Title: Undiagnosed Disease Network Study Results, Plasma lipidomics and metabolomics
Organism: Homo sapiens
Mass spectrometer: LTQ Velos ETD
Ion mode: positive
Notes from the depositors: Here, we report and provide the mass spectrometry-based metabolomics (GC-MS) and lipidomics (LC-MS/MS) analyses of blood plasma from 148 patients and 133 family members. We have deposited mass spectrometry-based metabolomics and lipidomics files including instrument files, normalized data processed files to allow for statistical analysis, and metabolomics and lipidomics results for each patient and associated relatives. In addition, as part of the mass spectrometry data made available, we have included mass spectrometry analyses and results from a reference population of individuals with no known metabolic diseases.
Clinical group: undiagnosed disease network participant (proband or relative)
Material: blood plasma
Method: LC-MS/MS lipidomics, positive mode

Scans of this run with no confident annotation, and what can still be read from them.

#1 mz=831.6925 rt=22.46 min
184.037; 1000 <C4H11NO5P+> | 813.681; 89 <C47H94N2O6P+ (loss of H2O)>
Interpretation: Likely the lipid SM 42:1;O3 (C47H95N2O7P, [M+H]+). A better scan would help confirm this. Estimated probability 0.71.

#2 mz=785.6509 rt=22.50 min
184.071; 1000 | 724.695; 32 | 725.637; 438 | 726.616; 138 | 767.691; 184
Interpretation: Ion formula C45H90N2O6P+; adduct and structure open. Some main peaks are unassigned, so the spectrum may be mixed.

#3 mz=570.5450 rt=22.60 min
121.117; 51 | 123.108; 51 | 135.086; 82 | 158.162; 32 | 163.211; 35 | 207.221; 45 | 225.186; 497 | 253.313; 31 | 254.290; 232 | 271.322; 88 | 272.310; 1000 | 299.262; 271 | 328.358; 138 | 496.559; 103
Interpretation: Tentative composition C35H72NO4+.

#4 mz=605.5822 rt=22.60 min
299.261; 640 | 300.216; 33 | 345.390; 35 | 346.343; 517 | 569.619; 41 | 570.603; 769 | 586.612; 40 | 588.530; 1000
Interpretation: Likely inorganic or metal-containing ion. A better scan would help confirm this. Estimated probability 0.78.

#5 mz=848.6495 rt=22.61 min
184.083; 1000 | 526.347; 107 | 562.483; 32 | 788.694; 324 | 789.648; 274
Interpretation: Tentative composition C50H91NO7P+. A better scan would help confirm this.

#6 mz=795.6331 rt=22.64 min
146.982; 140 <C2H5NaO4P+> | 612.568; 1000 | 613.574; 76 | 736.560; 442 <C41H80NNaO6P+ (loss of C3H9N)> | 737.563; 34 | 795.634; 36 <C44H89N2NaO6P+ (precursor)>
Interpretation: Ion C44H89N2NaO6P+, likely [M+Na]+ of C44H89N2O6P; structure open. Estimated probability 0.78.

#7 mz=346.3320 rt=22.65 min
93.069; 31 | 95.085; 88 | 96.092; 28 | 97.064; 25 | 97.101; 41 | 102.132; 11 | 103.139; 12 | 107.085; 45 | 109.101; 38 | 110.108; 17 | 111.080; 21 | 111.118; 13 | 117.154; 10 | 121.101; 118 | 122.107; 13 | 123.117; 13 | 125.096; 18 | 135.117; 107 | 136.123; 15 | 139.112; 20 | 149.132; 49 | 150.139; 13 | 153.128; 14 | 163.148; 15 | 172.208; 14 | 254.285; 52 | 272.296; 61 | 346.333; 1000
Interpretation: Low-mass fragments fit 139.112 C9H15O+, 135.117 C10H15+, 125.096 C8H13O+, 123.117 C9H15+, 121.101 C9H13+, 111.080 C7H11O+, 109.101 C8H13+, 107.085 C8H11+, 97.101 C7H13+, 97.064 C6H9O+, 95.085 C7H11+, 93.069 C7H9+. No formula scored well. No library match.

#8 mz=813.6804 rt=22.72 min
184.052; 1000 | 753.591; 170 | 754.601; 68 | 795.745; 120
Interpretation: Likely the lipid SM 42:2;O2 (C47H93N2O6P, [M+H]+). A better scan would help confirm this. Estimated probability 0.77.

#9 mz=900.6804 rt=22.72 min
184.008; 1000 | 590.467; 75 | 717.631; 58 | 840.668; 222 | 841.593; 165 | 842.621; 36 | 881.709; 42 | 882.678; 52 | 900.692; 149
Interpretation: Tentative composition C54H95NO7P+. A better scan would help confirm this.

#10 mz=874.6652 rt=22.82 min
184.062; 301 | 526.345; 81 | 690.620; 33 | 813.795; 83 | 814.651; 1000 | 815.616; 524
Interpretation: Tentative composition C52H93NO7P+. A better scan would help confirm this.

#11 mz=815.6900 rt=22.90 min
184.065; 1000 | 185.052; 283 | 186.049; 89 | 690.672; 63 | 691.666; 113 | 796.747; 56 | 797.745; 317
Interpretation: Tentatively the lipid SM 42:2;O2 (C47H93N2O6P, [M+H]+). What was isolated is the M+2 isotope of that ion. Estimated probability 0.56.

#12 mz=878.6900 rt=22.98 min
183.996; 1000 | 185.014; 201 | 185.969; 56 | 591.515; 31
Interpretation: Tentative composition C52H95NO7P+. What was isolated is the M+2 isotope of that ion.

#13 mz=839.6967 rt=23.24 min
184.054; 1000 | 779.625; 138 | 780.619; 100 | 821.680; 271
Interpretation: Tentative composition C49H96N2O6P+. A better scan would help confirm this.

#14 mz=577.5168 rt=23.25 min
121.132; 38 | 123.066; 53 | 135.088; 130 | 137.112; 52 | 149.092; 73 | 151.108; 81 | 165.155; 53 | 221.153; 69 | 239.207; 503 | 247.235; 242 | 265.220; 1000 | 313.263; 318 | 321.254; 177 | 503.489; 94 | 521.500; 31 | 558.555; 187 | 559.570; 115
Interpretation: Ion formula C37H69O4+; adduct and structure open. A better scan would help confirm this. Some main peaks are unassigned, so the spectrum may be mixed.

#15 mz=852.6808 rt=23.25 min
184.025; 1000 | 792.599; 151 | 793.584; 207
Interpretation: Tentative composition C50H95NO7P+. A better scan would help confirm this.

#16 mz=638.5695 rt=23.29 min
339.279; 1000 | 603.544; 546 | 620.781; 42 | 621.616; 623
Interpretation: Ion formula C39H76NO5+; adduct and structure open. A better scan would help confirm this. Some main peaks are unassigned, so the spectrum may be mixed.

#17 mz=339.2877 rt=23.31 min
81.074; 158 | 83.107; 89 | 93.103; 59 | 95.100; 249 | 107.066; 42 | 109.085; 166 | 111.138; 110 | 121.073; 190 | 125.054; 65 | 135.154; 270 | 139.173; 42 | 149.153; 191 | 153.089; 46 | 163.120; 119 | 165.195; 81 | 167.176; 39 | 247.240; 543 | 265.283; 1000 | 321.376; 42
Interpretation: Tentative composition C21H39O3+. A better scan would help confirm this. Some main peaks are unassigned, so the spectrum may be mixed.

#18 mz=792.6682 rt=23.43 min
252.268; 122 <C17H34N+> | 264.268; 1000 <C18H34N+> | 282.279; 117 <C18H36NO+> | 614.623; 48 <C42H80NO+>
Interpretation: Likely the lipid HexCer 42:2;O2 (C48H91NO8, [M+H-H2O]+). Estimated probability 0.82.

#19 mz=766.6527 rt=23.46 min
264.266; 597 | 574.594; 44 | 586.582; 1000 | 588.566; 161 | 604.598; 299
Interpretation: Tentative composition C46H88NO7+.
